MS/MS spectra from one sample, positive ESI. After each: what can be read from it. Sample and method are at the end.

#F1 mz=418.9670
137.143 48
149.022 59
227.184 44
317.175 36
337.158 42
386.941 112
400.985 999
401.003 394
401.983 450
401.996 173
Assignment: Likely inorganic or metal-containing ion. A better scan would help confirm this. tR 15.8 min.

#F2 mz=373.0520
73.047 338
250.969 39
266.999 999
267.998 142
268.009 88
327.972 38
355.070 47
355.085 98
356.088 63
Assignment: Likely siloxane background ion. tR 15.8 min.

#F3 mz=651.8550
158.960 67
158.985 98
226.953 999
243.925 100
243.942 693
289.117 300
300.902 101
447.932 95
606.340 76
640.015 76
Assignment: Likely inorganic or metal-containing ion. tR 16.5 min.

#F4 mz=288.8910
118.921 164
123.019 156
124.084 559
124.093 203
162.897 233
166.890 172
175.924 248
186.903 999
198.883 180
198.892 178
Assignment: Likely inorganic or metal-containing ion. tR 16.6 min.

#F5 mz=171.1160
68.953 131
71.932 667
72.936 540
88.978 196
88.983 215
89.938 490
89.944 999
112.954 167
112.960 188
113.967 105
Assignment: Likely inorganic or metal-containing ion. A better scan would help confirm this. tR 16.7 min.

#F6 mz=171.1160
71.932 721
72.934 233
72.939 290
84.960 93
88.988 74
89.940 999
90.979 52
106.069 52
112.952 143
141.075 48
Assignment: Likely inorganic or metal-containing ion. A better scan would help confirm this. tR 17.0 min.

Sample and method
Source given for the study: cover crops
Preparation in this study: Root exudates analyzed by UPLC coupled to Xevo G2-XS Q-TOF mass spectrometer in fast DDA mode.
Material: root exudate
Title: CoverCrop RootExudates LCMS/MS DDA
MassIVE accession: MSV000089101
